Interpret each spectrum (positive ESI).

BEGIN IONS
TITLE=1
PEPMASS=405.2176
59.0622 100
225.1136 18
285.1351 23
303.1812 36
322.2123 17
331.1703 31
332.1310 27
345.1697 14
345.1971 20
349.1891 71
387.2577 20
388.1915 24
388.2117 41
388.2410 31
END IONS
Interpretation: The ion is C25H29N2O3+. This ion alone may not settle the call. RT = 0.8 min

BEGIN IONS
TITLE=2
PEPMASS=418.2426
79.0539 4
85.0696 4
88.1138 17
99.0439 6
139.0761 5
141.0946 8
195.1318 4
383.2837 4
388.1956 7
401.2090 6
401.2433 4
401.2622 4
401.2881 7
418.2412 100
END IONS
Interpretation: By mass alone: 79.0539 C6H7+. No formula scored well. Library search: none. RT = 0.8 min

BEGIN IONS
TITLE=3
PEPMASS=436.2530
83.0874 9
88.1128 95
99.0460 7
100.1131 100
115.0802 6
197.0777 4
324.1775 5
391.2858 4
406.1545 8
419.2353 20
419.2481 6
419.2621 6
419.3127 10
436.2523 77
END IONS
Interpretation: By mass alone: 100.1131 C6H14N+, 88.1128 C5H14N+. No formula scored well. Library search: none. RT = 0.8 min

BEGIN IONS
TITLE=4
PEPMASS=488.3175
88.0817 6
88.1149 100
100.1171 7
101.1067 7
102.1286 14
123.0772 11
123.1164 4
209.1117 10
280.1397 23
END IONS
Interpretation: By mass alone: 102.1286 C6H16N+, 101.1067 C5H13N2+. No formula scored well. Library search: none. RT = 0.8 min

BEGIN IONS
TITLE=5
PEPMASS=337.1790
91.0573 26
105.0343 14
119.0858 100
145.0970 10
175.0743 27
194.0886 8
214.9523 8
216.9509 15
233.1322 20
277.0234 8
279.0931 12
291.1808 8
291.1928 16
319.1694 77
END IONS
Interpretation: Mass differences fit H2O to 319.1694. By mass alone: 145.0970 C6H13N2O2+, 119.0858 C9H11+. Formula candidates: C14H29N2O5S+ 0.23. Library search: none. RT = 0.8 min

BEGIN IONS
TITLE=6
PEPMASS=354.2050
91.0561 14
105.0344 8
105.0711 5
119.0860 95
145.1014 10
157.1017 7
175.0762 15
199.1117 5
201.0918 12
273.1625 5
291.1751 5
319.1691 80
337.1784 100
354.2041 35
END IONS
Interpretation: C22H28NO3+; most likely C22H24O3 as [M+NH4]+. No structure assigned. Estimated probability 0.84. RT = 0.8 min.
Peak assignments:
105.0344 = C7H5O+
105.0711 = C8H9+
119.0860 = C9H11+
145.1014 = C11H13+
157.1017 = C12H13+
175.0762 = C11H11O2+
199.1117 = C14H15O+
201.0918 = C13H13O2+
273.1625 = C21H21+ (loss of CH7NO3)
291.1751 = C21H23O+ (loss of CH5NO2)
319.1691 = C22H23O2+ (loss of H2O + NH3)
337.1784 = C22H25O3+ (loss of NH3)
354.2041 = C22H28NO3+ precursor

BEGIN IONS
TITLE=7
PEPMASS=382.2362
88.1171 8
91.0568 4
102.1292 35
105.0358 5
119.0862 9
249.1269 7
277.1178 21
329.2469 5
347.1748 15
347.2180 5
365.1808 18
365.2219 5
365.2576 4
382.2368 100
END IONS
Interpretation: By mass alone: 119.0862 C9H11+. No formula scored well. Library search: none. RT = 0.8 min

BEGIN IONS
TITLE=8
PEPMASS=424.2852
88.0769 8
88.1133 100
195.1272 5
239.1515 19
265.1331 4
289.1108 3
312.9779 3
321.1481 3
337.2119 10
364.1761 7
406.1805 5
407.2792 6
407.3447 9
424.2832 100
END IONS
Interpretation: By mass alone: 88.1133 C5H14N+, 88.0769 C4H10NO+. No formula scored well. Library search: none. RT = 0.8 min

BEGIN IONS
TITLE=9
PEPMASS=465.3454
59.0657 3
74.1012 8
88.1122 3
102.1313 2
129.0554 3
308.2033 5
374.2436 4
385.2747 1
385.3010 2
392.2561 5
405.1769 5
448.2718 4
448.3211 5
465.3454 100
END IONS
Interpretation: Mass differences fit NH3 to 448.3211. By mass alone: 129.0554 C6H9O3+, 88.1122 C5H14N+. No formula scored well. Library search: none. RT = 0.8 min

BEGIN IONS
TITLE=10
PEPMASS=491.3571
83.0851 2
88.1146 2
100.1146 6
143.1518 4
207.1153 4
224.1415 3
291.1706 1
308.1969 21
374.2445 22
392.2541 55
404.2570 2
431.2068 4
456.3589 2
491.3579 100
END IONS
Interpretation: Formula candidates: C27H47N4O4+ 0.08. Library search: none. RT = 0.8 min

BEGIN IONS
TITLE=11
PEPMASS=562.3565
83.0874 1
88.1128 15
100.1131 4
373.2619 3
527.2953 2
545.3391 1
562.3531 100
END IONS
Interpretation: By mass alone: 100.1131 C6H14N+, 88.1128 C5H14N+. Formula candidates: C28H52NO10+ 0.11. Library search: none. RT = 0.8 min

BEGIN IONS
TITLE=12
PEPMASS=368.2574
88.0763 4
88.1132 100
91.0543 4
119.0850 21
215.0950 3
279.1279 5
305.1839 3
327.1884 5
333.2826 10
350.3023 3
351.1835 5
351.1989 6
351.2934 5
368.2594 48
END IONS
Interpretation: By mass alone: 88.1132 C5H14N+. Formula candidates: C24H34NO2+ 0.43. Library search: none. RT = 0.8 min

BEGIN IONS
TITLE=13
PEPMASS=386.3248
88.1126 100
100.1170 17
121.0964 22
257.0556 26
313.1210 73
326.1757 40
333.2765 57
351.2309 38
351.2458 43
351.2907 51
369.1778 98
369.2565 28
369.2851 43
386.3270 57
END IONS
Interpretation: Ion formula probably C22H44NO4+. RT = 0.8 min

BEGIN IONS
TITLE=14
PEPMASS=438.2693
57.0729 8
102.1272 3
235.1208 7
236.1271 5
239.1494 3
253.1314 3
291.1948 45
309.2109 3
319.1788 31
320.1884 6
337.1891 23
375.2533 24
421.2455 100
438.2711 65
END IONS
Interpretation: C21H36N5O5+; most likely C21H32N4O5 as [M+NH4]+. No structure assigned. Estimated probability 0.83. RT = 0.9 min.
Peak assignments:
421.2455 = C21H33N4O5+ (loss of NH3)
438.2711 = C21H36N5O5+ precursor
Possible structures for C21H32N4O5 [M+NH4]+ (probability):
CC(C)(C)C(=O)Nc1cc(NC(=O)C(C)(C)C)c([N+](=O)[O-])cc1NC(=O)C(C)(C)C (in silico) (0.20)
not listed (0.80)

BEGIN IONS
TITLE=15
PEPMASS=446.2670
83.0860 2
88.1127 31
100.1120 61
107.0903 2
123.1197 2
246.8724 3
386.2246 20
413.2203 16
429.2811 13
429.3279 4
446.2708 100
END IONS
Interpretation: By mass alone: 100.1120 C6H14N+, 88.1127 C5H14N+. No formula scored well. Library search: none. RT = 0.9 min

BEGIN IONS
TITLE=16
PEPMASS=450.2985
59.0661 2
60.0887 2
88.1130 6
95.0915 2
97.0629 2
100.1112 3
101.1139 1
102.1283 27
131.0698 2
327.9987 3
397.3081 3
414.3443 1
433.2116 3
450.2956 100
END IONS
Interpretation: [M+Na]+ of C27H41NO3; best candidate, uncertain: CC(C)N(C(=O)C1CCC2C3CC=C4C=C(C(=O)O)CCC4(C)C3CCC12C)C(C)C. Estimated probability 0.57. RT = 0.9 min.
Peak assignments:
88.1130 = C5H14N+
97.0629 = C4H10NaO+
100.1112 = C6H14N+
102.1283 = C6H16N+
131.0698 = C6H11O3+
397.3081 = C27H41O2+ (loss of NNaO)
450.2956 = C27H41NNaO3+ precursor
Possible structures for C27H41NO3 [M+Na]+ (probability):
CC(C)N(C(=O)C1CCC2C3CC=C4C=C(C(=O)O)CCC4(C)C3CCC12C)C(C)C (0.57)
not listed (0.43)

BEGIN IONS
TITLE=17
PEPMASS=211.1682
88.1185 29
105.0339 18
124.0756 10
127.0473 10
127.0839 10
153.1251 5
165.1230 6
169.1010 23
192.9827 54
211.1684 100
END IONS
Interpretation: No formula scored well. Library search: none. RT = 0.9 min

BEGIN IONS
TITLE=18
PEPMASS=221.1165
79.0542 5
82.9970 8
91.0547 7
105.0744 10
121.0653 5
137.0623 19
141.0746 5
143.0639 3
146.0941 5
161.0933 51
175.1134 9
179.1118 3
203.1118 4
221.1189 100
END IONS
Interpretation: Ion formula probably C13H17O3+. This scan alone may not settle the call. RT = 0.9 min

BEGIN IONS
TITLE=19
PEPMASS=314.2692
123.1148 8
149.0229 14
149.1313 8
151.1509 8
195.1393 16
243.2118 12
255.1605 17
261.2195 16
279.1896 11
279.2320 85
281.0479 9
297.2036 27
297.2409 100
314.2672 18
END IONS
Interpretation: Ion formula probably C18H36NO3+. This ion alone may not settle the call. RT = 0.9 min

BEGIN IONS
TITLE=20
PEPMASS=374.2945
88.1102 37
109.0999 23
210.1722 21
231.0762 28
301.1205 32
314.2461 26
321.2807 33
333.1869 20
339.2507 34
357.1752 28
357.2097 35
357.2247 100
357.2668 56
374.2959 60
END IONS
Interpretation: Mass differences fit NH3 to 357.2668. No formula scored well. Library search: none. RT = 0.9 min

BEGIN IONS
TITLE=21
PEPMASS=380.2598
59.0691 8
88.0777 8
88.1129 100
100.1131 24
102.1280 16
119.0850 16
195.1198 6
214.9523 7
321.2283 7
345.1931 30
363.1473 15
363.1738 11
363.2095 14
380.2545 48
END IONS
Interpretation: By mass alone: 102.1280 C6H16N+, 100.1131 C6H14N+, 88.1129 C5H14N+. No formula scored well. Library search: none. RT = 0.9 min

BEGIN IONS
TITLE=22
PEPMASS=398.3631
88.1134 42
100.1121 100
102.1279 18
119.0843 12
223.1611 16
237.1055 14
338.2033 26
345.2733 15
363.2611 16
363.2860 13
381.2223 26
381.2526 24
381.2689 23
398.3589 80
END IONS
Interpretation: The ion is C24H48NO3+. RT = 0.9 min

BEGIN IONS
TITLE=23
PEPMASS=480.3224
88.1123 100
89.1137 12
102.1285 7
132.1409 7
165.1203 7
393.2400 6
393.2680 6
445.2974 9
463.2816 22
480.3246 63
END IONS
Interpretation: By mass alone: 102.1285 C6H16N+, 88.1123 C5H14N+. No formula scored well. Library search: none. RT = 0.9 min

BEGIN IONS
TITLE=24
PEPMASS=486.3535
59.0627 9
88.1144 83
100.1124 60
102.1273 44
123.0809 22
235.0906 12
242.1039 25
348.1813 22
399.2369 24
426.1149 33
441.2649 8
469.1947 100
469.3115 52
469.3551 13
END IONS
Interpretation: By mass alone: 102.1273 C6H16N+, 100.1124 C6H14N+. No formula scored well. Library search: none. RT = 0.9 min

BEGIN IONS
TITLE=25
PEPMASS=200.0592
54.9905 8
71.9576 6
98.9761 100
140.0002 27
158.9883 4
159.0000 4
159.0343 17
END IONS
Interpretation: Reads as calcium adduct ion (CaC7H14NO3+). Estimated probability 0.58. RT = 0.9 min

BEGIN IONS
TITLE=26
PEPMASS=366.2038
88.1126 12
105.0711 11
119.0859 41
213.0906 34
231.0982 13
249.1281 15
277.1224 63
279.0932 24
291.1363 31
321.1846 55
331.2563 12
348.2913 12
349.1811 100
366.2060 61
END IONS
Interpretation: Mass differences fit CH3NO to 321.1846. By mass alone: 119.0859 C9H11+, 105.0711 C8H9+, 88.1126 C5H14N+. Formula candidates: C15H32N3O5S+ 0.44. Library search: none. RT = 0.9 min

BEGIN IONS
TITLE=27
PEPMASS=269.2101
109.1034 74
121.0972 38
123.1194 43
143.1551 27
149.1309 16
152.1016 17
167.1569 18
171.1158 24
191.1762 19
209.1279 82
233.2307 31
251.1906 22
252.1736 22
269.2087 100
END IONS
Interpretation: No formula scored well. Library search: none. RT = 1.0 min

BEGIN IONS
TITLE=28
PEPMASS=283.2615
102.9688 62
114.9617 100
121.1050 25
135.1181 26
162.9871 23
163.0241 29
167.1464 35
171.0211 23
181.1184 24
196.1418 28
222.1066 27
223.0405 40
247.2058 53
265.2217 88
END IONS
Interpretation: No formula scored well. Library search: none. RT = 1.0 min

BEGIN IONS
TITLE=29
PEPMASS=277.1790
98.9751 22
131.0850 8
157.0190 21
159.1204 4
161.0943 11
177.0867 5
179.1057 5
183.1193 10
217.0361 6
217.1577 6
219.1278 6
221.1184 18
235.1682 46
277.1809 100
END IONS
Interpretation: Mass differences fit C2H2O to 235.1682, C2H4O2 to 217.1577. No formula scored well. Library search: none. RT = 1.0 min

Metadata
Organism or sample type: Mus musculus
Run details: health: diabetic; genotype: db/db; enos background: +/+; material: plasma
Data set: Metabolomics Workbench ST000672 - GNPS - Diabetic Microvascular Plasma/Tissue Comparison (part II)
